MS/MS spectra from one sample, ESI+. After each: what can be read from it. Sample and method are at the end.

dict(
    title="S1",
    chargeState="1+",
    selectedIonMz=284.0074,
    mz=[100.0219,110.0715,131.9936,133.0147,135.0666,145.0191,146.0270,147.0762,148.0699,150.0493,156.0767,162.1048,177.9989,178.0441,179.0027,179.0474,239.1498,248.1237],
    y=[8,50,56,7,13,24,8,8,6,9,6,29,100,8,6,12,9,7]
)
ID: Formula: undetermined. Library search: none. It comes off at 8.1 min. Energy setting: 30.

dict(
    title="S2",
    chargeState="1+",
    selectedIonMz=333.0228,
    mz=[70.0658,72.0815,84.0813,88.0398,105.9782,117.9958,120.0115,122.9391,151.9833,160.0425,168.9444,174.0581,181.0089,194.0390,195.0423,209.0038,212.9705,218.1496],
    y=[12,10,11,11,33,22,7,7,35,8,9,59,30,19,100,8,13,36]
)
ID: Low-mass fragments fit 88.0398 C3H6NO2+, 84.0813 C5H10N+, 72.0815 C4H10N+, 70.0658 C4H8N+. Formula: undetermined. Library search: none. It comes off at 8.1 min. Energy setting: 30.

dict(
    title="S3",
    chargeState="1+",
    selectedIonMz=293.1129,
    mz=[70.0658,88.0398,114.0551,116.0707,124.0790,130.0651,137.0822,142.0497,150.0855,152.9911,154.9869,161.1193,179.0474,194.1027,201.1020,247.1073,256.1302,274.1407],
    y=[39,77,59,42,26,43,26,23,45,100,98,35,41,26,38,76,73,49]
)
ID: Tentative composition C14H17N2O5+. It comes off at 8.1 min. Energy setting: 30.

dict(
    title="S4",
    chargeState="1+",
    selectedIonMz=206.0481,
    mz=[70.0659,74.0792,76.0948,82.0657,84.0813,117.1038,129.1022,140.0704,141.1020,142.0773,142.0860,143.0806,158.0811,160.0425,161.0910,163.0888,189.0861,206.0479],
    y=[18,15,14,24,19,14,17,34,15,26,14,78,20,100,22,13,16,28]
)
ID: Tentative composition C7H12NO4S+. It comes off at 8.1 min. Energy setting: 30.

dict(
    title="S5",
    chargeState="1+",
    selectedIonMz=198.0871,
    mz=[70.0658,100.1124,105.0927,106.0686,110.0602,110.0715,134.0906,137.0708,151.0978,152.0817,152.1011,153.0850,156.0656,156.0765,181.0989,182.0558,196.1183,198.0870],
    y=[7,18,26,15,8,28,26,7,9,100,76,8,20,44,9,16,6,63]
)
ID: Tentatively N-Acetylhistidine, CC(=O)NC(Cc1cnc[nH]1)C(=O)O or a related isomer (C8H11N3O3, [M+H]+). It comes off at 8.1 min. Energy setting: 30.
Peaks:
- 70.0658 C4H8N+
- 110.0602 C6H8NO+ (C2H4N2O2 lost)
- 110.0715 C5H8N3+ (C3H4O3 lost)
- 137.0708 C7H9N2O+ (CH3NO2 lost)
- 152.0817 C7H10N3O+ (CH2O2 lost)
- 156.0656 C7H10NO3+ (CH2N2 lost)
- 156.0765 C6H10N3O2+ (C2H2O lost)
- 182.0558 C7H8N3O3+ (CH4 lost)
- 198.0870 C8H12N3O3+ precursor
Candidates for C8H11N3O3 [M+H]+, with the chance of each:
- N-Acetylhistidine, CC(=O)NC(Cc1cnc[nH]1)C(=O)O (26%)
- other (74%)

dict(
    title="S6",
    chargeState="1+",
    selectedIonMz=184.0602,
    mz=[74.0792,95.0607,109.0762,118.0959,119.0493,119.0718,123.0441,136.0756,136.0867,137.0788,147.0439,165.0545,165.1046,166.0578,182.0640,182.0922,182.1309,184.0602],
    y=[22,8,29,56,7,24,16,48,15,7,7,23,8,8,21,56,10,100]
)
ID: Tentative composition C8H10NO4+. This ion alone may not settle the call. Much of the strong signal is not assigned to this ion. It comes off at 8.1 min. Energy setting: 30.

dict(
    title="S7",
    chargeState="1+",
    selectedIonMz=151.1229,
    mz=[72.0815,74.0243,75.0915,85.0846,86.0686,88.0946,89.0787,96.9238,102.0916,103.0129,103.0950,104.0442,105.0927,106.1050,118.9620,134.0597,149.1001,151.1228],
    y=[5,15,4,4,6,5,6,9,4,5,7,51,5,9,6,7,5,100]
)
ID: Tentative composition C9H15N2+. This spectrum alone may not be enough to confirm it. It comes off at 8.2 min. Energy setting: 30.

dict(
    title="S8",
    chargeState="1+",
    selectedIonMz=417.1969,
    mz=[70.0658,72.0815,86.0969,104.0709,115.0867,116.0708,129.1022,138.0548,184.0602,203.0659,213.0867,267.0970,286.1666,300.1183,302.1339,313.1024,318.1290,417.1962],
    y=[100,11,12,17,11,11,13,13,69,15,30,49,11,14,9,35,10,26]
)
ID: Low-mass fragments fit 129.1022 C6H13N2O+, 116.0708 C5H10NO2+, 115.0867 C5H11N2O+, 104.0709 C4H10NO2+, 86.0969 C5H12N+, 72.0815 C4H10N+, 70.0658 C4H8N+. Commonly read as 70.0658 (proline immonium), though other structures fit. Formula: undetermined. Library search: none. It comes off at 8.2 min. Energy setting: 30.

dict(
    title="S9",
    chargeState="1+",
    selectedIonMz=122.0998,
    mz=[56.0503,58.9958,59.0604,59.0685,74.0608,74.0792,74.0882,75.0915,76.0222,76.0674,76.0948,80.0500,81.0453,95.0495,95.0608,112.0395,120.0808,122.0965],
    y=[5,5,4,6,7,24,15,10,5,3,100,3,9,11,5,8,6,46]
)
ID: Mass differences fit CH2O2 to 76.0948. Formula: undetermined. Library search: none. It comes off at 8.2 min. Energy setting: 30.

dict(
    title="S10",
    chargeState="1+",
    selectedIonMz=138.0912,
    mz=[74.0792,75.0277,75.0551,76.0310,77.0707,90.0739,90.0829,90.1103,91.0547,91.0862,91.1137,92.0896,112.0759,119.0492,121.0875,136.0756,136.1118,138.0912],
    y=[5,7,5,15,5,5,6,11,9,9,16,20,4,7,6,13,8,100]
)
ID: Ion C8H12NO+, likely [M+H]+ of C8H11NO; structure open. It comes off at 8.2 min. Energy setting: 30.

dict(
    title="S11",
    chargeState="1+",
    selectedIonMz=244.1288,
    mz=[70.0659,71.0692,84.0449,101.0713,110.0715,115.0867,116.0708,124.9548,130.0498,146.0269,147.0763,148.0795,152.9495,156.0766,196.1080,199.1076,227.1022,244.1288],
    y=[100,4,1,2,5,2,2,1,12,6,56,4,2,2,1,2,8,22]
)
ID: Tentatively Pro-Gln, NC(=O)CCC(NC(=O)C1CCCN1)C(=O)O or a related isomer (C10H17N3O4, [M+H]+). Likely class: Carboxylic acids and derivatives. It comes off at 8.2 min. Energy setting: 30.
Peaks:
- 70.0659 C4H8N+
- 110.0715 C5H8N3+
- 130.0498 C5H8NO3+
- 147.0763 C5H11N2O3+ (C5H7NO lost)
- 227.1022 C10H15N2O4+ (NH3 lost)
- 244.1288 C10H18N3O4+ precursor
Candidates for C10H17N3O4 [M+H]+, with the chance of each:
- Pro-Gln, NC(=O)CCC(NC(=O)C1CCCN1)C(=O)O (60%)
- other (40%)

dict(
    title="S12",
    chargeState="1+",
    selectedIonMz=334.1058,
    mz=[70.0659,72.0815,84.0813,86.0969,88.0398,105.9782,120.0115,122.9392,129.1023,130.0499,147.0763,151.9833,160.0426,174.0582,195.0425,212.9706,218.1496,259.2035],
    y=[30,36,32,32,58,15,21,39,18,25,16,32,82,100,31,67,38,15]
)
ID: Low-mass fragments fit 147.0763 C5H11N2O3+, 130.0499 C5H8NO3+, 129.1023 C6H13N2O+, 88.0398 C3H6NO2+, 86.0969 C5H12N+, 84.0813 C5H10N+, 72.0815 C4H10N+, 70.0659 C4H8N+. Commonly read as 86.0969 (leucine or isoleucine immonium), 84.0813 (lysine or pipecolate immonium), 70.0659 (proline immonium), though other structures fit. Formula: undetermined. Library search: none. It comes off at 8.2 min. Energy setting: 30.

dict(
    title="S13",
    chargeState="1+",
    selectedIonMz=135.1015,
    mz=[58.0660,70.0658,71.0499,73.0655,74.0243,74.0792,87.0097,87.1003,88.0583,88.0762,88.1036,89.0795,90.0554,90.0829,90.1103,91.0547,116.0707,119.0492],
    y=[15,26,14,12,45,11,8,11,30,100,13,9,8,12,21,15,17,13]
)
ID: Low-mass fragments fit 90.0554 C3H8NO2+, 88.0762 C4H10NO+, 73.0655 C4H9O+, 70.0658 C4H8N+. Commonly read as 70.0658 (proline immonium), though other structures fit. Formula: undetermined. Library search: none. It comes off at 8.2 min. Energy setting: 30.

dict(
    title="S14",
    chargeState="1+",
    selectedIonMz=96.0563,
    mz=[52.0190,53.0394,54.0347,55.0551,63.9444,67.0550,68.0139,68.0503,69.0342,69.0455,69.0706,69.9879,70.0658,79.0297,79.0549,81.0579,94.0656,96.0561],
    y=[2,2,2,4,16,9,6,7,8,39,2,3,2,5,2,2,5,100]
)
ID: Mass differences fit NH3 to 79.0297, HCN to 69.0455. Low-mass fragments fit 79.0549 C6H7+, 79.0297 C4H3N2+, 69.0342 C4H5O+. Formula: undetermined. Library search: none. It comes off at 8.2 min. Energy setting: 30.

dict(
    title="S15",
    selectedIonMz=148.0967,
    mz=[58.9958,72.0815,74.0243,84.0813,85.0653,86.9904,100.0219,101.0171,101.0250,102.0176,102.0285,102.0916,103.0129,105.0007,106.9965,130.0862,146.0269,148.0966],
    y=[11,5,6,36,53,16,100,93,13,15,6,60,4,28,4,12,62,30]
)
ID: The ion is C6H14NO3+. Much of the strong signal is not assigned to this ion. It comes off at 8.2 min. Energy setting: 30.

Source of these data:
Organism: Mus musculus gut microbiota
Acquired on: Thermo Q Exactive Orbitrap
Dose: 4 g/L
Treatment: 13C-inulin
Material: culture medium of fecal microbiota
Time: 24 h
Method: HILIC positive mode
Sample: matrix: Media
Study: Analysis of metabolites in gut microbioal culture media and microbial cells
